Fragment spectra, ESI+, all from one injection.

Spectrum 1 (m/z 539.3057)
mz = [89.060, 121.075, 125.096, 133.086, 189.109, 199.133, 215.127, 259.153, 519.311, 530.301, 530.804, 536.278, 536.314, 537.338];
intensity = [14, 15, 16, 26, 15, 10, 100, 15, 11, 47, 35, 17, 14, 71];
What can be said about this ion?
Low-mass fragments fit 133.086 C6H13O3+, 121.075 C7H9N2+, 89.060 C4H9O2+. Observed at 235 s.

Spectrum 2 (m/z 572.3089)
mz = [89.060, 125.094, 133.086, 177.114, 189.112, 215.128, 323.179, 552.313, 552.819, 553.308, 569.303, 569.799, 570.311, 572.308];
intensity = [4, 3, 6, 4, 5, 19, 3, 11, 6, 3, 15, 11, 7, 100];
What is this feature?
Low-mass fragments fit 133.086 C6H13O3+. Observed at 235 s.

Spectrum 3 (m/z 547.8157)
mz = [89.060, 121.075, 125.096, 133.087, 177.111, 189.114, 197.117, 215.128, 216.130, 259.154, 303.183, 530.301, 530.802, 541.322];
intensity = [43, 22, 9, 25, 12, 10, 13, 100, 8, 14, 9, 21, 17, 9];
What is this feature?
Low-mass fragments fit 125.096 C8H13O+, 121.075 C7H9N2+, 89.060 C4H9O2+. Observed at 235 s.

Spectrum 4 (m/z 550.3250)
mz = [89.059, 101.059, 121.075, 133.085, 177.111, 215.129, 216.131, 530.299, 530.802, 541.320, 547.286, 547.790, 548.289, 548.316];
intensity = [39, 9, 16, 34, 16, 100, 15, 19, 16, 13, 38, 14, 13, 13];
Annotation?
Low-mass fragments fit 121.075 C7H9N2+, 89.059 C4H9O2+. Observed at 236 s.

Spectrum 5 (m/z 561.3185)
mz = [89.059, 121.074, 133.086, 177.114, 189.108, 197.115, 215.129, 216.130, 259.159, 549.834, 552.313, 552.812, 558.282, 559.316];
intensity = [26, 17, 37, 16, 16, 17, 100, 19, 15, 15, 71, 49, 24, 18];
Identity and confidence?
Low-mass fragments fit 133.086 C6H13O3+, 89.059 C4H9O2+. Observed at 236 s.

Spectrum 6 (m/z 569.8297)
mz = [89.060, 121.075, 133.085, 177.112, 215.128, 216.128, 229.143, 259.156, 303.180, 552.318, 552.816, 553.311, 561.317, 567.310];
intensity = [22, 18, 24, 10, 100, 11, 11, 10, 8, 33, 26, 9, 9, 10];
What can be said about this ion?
Low-mass fragments fit 121.075 C7H9N2+, 89.060 C4H9O2+. Observed at 236 s.

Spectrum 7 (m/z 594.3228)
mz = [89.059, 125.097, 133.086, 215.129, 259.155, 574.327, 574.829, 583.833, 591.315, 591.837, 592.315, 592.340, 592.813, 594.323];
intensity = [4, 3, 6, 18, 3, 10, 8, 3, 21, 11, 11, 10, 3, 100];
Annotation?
Ion formula probably C24H49N3NaO12+. This ion alone may not settle the call. Observed at 237 s.

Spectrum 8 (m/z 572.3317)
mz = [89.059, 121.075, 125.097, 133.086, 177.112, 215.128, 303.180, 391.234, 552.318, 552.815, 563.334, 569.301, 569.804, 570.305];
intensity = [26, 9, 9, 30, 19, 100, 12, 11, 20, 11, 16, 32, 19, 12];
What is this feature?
Low-mass fragments fit 133.086 C6H13O3+, 89.059 C4H9O2+. Observed at 237 s.

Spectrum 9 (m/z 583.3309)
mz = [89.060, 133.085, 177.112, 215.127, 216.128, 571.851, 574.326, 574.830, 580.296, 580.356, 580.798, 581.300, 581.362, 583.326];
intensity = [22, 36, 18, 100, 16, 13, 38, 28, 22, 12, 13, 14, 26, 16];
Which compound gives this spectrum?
Low-mass fragments fit 89.060 C4H9O2+. Observed at 237 s.

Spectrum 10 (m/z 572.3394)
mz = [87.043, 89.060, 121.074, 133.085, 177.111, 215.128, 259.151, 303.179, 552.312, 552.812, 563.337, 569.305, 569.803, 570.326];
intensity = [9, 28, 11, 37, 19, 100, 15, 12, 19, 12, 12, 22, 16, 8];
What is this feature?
[M+H]+ of C24H49N3O12; best candidate, uncertain: [N-]=[N+]=NCCOCCOCCOCCOCCOCCOCCOCCOCCOCCOCCOCCO. This scan alone may not settle the call. (p = 0.68). Observed at 238 s.
Peak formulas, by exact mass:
- 89.060 C4H9O2+
- 215.128 C11H19O4+
- 303.179 C15H27O6+
Candidates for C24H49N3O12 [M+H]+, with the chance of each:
- 68% [N-]=[N+]=NCCOCCOCCOCCOCCOCCOCCOCCOCCOCCOCCOCCO
- 32% none of these

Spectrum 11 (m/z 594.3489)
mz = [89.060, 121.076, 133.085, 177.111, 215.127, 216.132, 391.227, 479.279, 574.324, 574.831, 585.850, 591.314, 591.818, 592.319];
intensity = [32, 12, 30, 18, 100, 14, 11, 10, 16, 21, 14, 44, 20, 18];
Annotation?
Low-mass fragments fit 121.076 C7H9N2+, 89.060 C4H9O2+. Observed at 239 s.

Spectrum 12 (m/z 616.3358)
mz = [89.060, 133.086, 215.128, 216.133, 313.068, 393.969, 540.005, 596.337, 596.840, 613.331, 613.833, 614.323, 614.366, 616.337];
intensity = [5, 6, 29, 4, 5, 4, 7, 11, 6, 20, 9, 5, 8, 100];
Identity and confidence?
Low-mass fragments fit 133.086 C6H13O3+, 89.060 C4H9O2+. Observed at 239 s.

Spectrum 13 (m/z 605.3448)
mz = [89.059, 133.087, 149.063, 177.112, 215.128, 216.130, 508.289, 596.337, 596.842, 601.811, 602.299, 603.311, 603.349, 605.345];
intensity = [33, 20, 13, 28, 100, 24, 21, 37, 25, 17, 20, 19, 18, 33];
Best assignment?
Low-mass fragments fit 89.059 C4H9O2+. Observed at 239 s.

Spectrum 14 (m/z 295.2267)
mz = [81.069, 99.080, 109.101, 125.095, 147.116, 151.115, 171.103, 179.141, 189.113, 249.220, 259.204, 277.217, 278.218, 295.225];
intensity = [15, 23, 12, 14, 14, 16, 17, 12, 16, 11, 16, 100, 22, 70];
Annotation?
The ion is C18H31O3+. Observed at 239 s.

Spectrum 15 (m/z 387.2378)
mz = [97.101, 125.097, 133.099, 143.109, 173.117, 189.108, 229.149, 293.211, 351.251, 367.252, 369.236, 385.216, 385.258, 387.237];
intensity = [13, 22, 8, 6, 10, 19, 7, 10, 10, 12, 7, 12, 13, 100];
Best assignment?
Ion formula probably C20H35O7+. Observed at 240 s.

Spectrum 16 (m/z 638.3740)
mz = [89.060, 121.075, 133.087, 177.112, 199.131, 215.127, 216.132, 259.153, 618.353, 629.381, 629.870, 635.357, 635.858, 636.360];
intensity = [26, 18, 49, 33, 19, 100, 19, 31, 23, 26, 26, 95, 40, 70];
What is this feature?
Low-mass fragments fit 89.060 C4H9O2+. Observed at 241 s.

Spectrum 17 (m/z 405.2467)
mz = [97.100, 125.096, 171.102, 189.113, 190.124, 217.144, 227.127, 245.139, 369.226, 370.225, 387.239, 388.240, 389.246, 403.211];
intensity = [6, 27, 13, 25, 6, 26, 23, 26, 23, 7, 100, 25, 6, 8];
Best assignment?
Ion formula probably C20H37O8+. This scan alone may not settle the call. Observed at 242 s.

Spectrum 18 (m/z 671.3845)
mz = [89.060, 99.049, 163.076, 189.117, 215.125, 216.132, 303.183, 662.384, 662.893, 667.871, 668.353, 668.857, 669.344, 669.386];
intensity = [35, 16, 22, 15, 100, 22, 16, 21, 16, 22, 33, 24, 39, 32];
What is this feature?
Low-mass fragments fit 89.060 C4H9O2+. Observed at 243 s.

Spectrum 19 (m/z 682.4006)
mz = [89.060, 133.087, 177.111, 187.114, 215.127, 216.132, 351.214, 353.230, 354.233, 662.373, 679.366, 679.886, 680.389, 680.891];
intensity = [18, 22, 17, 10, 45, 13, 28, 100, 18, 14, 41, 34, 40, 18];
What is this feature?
Low-mass fragments fit 89.060 C4H9O2+. Observed at 244 s.

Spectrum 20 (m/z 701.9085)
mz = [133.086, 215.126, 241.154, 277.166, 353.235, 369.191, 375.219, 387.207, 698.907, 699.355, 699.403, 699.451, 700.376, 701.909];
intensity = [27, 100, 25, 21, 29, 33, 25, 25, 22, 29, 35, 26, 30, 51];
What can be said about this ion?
Low-mass fragments fit 133.086 C6H13O3+. Observed at 244 s.

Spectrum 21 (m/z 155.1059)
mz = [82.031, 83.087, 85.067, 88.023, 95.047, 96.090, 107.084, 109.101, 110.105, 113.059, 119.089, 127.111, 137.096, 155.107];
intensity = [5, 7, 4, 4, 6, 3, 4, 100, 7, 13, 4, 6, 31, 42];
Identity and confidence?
Ion C9H15O2+, likely [M+H]+ of C9H14O2; structure open. This scan alone may not settle the call. (p = 0.88). Observed at 245 s.
Peak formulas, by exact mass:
- 109.101 C8H13+
- 113.059 C6H9O2+
- 127.111 C8H15O+
- 137.096 C9H13O+
- 155.107 C9H15O2+ (precursor)
Candidates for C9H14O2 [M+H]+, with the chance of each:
- 30% 4-methyl-2-propan-2-yl-2,3-dihydropyran-6-one, CC1=CC(=O)OC(C(C)C)C1
- 13% 2-nonen-4-olide, CCCCCC1C=CC(=O)O1
- 3% 2-butan-2-yl-2,3-dihydropyran-6-one, CCC(C)C1CC=CC(=O)O1
- 3% 2-butyl-3-methyl-2H-furan-5-one, CCCCC1OC(=O)C=C1C
- 3% 2-(3-methylcyclohexen-1-yl)acetic acid, CC1C=C(CC(=O)O)CCC1
- 48% none of these

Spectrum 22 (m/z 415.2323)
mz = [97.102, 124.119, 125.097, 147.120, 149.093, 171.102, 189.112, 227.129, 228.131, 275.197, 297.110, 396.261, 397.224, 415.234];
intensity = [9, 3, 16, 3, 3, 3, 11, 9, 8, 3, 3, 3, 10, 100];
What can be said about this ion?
Ion formula probably C21H35O8+. This scan alone may not settle the call. Observed at 249 s.

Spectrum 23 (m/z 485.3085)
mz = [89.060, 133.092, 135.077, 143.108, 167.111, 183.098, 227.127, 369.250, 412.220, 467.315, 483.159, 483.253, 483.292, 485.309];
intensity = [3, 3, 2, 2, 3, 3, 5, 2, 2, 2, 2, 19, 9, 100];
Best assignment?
Low-mass fragments fit 89.060 C4H9O2+. Observed at 249 s.

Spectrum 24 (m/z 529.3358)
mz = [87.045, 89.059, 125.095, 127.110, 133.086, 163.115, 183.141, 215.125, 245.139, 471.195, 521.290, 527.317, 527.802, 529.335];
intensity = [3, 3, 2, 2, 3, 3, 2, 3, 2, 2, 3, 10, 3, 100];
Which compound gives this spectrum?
Low-mass fragments fit 133.086 C6H13O3+, 89.059 C4H9O2+. Observed at 251 s.

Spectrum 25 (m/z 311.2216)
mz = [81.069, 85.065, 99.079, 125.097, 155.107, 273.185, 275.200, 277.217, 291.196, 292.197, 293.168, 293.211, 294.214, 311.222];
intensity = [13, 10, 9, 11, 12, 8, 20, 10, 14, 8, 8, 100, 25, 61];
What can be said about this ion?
Ion C18H31O4+, likely [M+H]+ of C18H30O4; structure open. (p = 0.70). Observed at 253 s.
Peak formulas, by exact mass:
- 81.069 C6H9+
- 85.065 C5H9O+
- 99.079 C6H11O+
- 125.097 C8H13O+
- 155.107 C9H15O2+
- 275.200 C18H27O2+
- 293.211 C18H29O3+
- 311.222 C18H31O4+ (precursor)

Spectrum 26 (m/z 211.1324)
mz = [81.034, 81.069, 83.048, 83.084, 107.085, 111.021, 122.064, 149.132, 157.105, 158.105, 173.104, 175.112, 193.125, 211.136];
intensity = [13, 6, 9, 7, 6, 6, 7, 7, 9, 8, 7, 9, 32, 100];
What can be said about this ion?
Neutral losses: 2 H2O to 175.112. Low-mass fragments fit 149.132 C11H17+, 107.085 C8H11+, 81.069 C6H9+. Observed at 255 s.

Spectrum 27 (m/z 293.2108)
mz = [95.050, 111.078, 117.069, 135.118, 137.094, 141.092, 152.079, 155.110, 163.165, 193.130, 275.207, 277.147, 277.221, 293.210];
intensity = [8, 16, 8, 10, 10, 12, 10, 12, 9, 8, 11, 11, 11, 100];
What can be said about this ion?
Ion formula probably C18H29O3+. Observed at 256 s.

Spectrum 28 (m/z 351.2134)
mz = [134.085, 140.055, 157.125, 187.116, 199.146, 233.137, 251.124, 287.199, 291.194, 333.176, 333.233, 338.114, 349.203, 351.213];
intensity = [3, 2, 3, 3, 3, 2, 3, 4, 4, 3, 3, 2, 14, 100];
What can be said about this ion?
Ion formula probably C18H32NaO5+. This scan alone may not settle the call. Observed at 257 s.

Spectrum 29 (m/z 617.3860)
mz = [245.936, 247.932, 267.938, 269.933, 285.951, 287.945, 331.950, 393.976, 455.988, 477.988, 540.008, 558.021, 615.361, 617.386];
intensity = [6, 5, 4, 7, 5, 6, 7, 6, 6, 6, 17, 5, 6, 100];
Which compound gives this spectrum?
Ion formula probably C30H58NaO11+. This scan alone may not settle the call. Observed at 258 s.
